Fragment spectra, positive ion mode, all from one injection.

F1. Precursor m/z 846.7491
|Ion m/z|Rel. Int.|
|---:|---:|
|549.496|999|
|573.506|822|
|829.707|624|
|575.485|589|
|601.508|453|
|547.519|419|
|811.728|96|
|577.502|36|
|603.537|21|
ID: Tentative composition C53H100NO6+. A better scan would help confirm this. RT 1625 s.

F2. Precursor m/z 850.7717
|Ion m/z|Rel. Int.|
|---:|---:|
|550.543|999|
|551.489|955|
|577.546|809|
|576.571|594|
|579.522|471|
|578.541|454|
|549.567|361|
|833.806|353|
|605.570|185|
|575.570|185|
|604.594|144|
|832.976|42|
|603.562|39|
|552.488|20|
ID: Tentative composition C53H102NO6+. What was isolated is the M+2 isotope of that ion. RT 1649 s.

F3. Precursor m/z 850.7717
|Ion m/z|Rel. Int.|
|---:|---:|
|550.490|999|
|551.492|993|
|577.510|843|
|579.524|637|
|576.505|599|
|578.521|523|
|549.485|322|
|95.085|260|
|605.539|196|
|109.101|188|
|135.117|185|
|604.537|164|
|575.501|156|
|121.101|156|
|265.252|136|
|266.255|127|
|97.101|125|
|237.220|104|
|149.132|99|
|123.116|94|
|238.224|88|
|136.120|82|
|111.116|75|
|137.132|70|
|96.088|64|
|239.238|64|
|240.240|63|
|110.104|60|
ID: Tentative composition C53H102NO6+. What was isolated is the M+2 isotope of that ion. RT 1649 s.

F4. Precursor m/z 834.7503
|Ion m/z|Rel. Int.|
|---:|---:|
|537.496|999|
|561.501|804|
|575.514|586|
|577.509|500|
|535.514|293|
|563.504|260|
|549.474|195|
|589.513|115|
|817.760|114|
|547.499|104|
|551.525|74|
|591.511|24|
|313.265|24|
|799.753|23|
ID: Composition C52H100NO6+; not identified further. A better scan would help confirm this. RT 1644 s.

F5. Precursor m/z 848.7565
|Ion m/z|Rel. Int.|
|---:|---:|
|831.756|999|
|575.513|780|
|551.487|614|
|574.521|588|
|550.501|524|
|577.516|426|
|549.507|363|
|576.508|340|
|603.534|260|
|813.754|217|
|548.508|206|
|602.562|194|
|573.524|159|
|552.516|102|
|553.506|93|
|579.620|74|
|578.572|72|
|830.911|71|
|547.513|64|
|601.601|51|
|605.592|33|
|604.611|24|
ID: Tentative composition C53H100NO6+. What was isolated is the M+2 isotope of that ion. RT 1630 s.

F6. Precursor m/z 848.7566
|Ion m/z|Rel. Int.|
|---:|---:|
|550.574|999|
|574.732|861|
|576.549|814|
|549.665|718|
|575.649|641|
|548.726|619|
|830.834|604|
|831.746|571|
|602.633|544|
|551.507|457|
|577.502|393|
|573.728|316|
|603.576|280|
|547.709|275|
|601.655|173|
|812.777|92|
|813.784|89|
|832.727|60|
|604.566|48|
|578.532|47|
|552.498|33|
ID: Tentative composition C53H100NO6+. What was isolated is the M+2 isotope of that ion. RT 1621 s.

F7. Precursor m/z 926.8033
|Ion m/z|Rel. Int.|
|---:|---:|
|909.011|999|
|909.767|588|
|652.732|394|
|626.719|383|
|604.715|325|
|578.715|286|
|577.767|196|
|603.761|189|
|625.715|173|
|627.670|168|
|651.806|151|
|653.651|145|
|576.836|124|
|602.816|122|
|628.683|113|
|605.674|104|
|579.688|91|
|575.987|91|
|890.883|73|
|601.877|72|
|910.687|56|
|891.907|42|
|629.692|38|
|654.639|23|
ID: Tentative composition C59H106NO6+. What was isolated is the M+2 isotope of that ion. RT 1642 s.

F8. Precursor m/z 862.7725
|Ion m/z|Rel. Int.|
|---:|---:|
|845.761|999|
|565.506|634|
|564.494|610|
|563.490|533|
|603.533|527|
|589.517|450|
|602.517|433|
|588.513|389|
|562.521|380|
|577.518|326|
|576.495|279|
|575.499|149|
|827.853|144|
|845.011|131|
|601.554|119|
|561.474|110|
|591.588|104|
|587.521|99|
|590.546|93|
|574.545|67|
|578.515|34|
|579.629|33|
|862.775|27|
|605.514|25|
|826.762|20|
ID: Tentative composition C54H102NO6+. What was isolated is the M+2 isotope of that ion. RT 1639 s.

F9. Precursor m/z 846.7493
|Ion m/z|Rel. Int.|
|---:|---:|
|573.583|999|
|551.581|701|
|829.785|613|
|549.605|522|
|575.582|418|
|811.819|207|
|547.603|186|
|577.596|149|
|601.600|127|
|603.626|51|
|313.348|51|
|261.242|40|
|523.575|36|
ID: Composition C53H100NO6+; not identified further. A better scan would help confirm this. RT 1634 s.

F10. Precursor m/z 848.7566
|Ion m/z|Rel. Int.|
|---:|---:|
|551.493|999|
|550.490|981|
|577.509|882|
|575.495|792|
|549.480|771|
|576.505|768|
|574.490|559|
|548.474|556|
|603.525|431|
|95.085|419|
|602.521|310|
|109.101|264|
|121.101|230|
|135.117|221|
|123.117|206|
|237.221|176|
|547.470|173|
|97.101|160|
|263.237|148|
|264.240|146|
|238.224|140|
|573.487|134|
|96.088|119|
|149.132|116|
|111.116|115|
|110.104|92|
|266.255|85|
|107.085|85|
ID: Composition C53H100NO6+; not identified further. What was isolated is the M+2 isotope of that ion. RT 1621 s.

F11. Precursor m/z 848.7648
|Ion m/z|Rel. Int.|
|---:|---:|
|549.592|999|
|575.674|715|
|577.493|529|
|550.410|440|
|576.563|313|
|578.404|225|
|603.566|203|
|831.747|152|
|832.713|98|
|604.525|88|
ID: Tentative composition C53H102NO6+. RT 1647 s.

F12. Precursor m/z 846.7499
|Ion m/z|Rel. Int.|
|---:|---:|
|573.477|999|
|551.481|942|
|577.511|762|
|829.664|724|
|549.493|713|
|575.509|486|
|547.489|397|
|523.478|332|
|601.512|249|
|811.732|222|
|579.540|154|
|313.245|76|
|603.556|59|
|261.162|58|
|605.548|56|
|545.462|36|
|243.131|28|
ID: Composition C53H100NO6+; not identified further. RT 1645 s.

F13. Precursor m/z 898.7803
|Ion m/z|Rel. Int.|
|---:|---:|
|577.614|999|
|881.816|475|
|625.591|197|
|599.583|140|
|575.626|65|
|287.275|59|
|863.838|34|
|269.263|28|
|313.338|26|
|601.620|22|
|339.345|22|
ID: Tentative composition C57H104NO6+. RT 1647 s.
Peak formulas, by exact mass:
  625.591: C43H77O2+

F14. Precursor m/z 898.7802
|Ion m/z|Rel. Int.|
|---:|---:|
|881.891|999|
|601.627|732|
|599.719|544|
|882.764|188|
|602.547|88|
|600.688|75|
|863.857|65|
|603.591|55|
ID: Tentative composition C57H104NO6+. RT 1627 s.

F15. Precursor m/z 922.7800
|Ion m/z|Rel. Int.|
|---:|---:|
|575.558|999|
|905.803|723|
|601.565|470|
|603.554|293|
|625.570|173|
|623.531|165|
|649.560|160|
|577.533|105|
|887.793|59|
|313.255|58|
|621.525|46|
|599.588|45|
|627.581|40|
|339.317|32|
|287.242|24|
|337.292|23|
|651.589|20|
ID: Tentative composition C59H104NO6+. RT 1628 s.

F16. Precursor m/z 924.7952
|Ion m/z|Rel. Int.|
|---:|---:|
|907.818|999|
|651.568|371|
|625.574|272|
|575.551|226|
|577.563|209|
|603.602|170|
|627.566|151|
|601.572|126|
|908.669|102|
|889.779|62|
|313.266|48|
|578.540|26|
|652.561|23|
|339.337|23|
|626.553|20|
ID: Tentative composition C59H106NO6+. A better scan would help confirm this. RT 1641 s.

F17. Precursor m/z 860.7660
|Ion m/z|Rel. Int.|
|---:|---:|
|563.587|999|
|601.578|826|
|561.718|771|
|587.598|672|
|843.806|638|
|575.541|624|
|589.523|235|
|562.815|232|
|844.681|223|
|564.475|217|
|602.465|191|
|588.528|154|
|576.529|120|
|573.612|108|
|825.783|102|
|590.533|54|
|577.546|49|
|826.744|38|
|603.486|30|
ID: Tentative composition C54H102NO6+. RT 1637 s.

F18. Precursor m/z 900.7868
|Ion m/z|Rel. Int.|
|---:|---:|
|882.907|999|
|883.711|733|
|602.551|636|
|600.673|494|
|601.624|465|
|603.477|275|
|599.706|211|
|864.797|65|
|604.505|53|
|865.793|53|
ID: Tentative composition C57H104NO6+. What was isolated is the M+2 isotope of that ion. RT 1628 s.

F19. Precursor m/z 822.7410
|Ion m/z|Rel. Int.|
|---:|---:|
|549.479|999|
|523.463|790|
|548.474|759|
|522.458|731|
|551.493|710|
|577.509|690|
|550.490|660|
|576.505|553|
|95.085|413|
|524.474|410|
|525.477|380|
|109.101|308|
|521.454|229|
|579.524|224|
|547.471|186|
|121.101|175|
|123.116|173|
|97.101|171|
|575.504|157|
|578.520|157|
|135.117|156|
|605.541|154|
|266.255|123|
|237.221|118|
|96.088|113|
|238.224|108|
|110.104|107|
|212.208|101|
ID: Tentative composition C51H98NO6+. What was isolated is the M+2 isotope of that ion. RT 1621 s.

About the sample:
Acquired on: LTQ Velos ETD
Study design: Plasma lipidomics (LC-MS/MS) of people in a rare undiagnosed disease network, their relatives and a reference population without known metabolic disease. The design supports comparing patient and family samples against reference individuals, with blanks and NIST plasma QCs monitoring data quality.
Method: LC-MS/MS lipidomics positive mode
Run type: pooled QC
Project: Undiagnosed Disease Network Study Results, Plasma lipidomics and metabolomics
